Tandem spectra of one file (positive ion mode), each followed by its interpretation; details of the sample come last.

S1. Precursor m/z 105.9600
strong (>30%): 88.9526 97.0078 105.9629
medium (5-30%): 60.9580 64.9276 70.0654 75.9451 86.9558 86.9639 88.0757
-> Likely inorganic or metal-containing ion. (p = 0.65). RT = 0.2 min

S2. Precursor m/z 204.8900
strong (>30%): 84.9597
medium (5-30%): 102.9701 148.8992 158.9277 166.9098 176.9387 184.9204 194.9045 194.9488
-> Likely inorganic or metal-containing ion. (p = 0.80). RT = 0.2 min

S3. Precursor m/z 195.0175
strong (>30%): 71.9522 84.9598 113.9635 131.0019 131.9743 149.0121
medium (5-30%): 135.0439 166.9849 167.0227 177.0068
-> Likely metal adduct ion. (p = 0.57). RT = 0.3 min

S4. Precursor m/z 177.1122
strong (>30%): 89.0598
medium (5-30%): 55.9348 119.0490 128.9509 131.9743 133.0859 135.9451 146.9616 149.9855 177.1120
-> Likely inorganic or metal-containing ion. (p = 0.80). RT = 0.5 min

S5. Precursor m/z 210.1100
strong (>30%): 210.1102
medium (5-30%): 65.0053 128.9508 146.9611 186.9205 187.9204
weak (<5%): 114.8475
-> Best ion formula, uncertain: C9H17NNaO3+. Another ion of the same compound would help confirm this. RT = 2.6 min

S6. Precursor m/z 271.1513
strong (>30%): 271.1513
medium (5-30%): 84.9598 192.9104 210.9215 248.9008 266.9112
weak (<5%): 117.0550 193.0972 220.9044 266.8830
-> Likely inorganic or metal-containing ion. (p = 0.80). RT = 2.9 min

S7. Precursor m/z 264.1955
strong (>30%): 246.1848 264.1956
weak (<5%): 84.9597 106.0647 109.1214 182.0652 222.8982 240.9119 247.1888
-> Likely formula C16H25NO2 ([M+H]+, ion C16H26NO2+). (p = 0.77). RT = 3.5 min.
Candidates for C16H25NO2 [M+H]+, with the chance of each: 0.20 Fawcettimine, CC1CC2CC(=O)C3CCCN4CCCC23C4(O)C1; 0.10 Lycodoline, CC1CC2CC(=O)C3CCCN4CCCC2(O)C34C1; 0.08 CC1CC2CC3OC24C(O)CCN2CCCC3C24C1; 0.62 not listed
Assigned peaks: m/z 264.1956 C16H26NO2+ precursor; m/z 246.1848 C16H24NO+; m/z 106.0647 C7H8N+

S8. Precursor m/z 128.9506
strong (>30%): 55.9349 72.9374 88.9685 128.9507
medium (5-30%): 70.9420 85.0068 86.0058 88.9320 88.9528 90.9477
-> Likely inorganic or metal-containing ion. (p = 0.80). RT = 3.7 min

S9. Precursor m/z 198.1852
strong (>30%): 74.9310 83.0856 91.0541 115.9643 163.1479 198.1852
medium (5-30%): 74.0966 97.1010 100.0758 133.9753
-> The ion is C12H24NO+. (p = 0.99). RT = 4.0 min.
Assigned peaks: m/z 198.1852 C12H24NO+ precursor; m/z 163.1479 C12H19+; m/z 100.0758 C5H10NO+; m/z 97.1010 C7H13+; m/z 91.0541 C7H7+; m/z 83.0856 C6H11+; m/z 74.0966 C4H12N+

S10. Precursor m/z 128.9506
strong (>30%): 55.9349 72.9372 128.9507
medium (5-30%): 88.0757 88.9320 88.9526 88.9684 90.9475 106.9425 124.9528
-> Likely inorganic or metal-containing ion. (p = 0.80). RT = 4.2 min

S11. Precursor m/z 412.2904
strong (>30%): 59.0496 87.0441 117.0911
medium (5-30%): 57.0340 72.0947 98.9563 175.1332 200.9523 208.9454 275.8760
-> Best ion formula, uncertain: C19H42NO8+. (p = 0.66). RT = 4.5 min.
Candidates for C19H38O8 [M+NH4]+, with the chance of each: 0.10 CC(COC(C)COC(C)COC(C)COC(C)COC(C)CO)OC=O (in silico); 0.06 CC(O)COC(C)COC(C)COC(C)COC(C)COC(C)COC=O (in silico); 0.84 not listed
Assigned peaks: m/z 175.1332 C9H19O3+; m/z 117.0911 C6H13O2+; m/z 87.0441 C4H7O2+; m/z 59.0496 C3H7O+; m/z 57.0340 C3H5O+

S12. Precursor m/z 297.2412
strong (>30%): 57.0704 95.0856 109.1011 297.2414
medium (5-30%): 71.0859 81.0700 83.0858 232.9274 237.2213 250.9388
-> Best ion formula, uncertain: C18H33O3+. This scan alone may not settle the call. (p = 0.70). RT = 6.8 min.
Assigned peaks: m/z 297.2414 C18H33O3+ precursor; m/z 237.2213 C16H29O+; m/z 109.1011 C8H13+; m/z 95.0856 C7H11+; m/z 83.0858 C6H11+; m/z 81.0700 C6H9+; m/z 71.0859 C5H11+; m/z 57.0704 C4H9+

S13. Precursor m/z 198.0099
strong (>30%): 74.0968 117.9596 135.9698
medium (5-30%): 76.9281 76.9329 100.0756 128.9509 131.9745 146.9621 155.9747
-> Likely inorganic or metal-containing ion. (p = 0.80). RT = 6.8 min

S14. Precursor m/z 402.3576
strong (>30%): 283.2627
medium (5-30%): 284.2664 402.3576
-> Tentatively 2-hexadecanoyloxyethyl-bis(2-hydroxyethyl)-methylazanium, CCCCCCCCCCCCCCCC(=O)OCC[N+](C)(CCO)CCO or a related isomer (C23H48NO4, [M]+). (p = 0.70). RT = 6.8 min.
Candidates, with the chance of each: 0.70 2-hexadecanoyloxyethyl-bis(2-hydroxyethyl)-methylazanium, CCCCCCCCCCCCCCCC(=O)OCC[N+](C)(CCO)CCO as [M]+; 0.03 2-[2-[2-(methylamino)ethoxy]ethoxy]ethyl hexadecanoate, CCCCCCCCCCCCCCCC(=O)OCCOCCOCCNC as [M+H]+; 0.27 not listed
Assigned peaks: m/z 402.3576 C23H48NO4+ precursor; m/z 283.2627 C18H35O2+

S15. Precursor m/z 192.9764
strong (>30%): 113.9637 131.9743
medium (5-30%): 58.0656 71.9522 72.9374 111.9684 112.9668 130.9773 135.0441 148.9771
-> Likely inorganic or metal-containing ion. (p = 0.80). RT = 7.7 min

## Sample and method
Instrument: Q Exactive
Sample: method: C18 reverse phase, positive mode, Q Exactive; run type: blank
Data set: ONR Primary - Rat - plasma
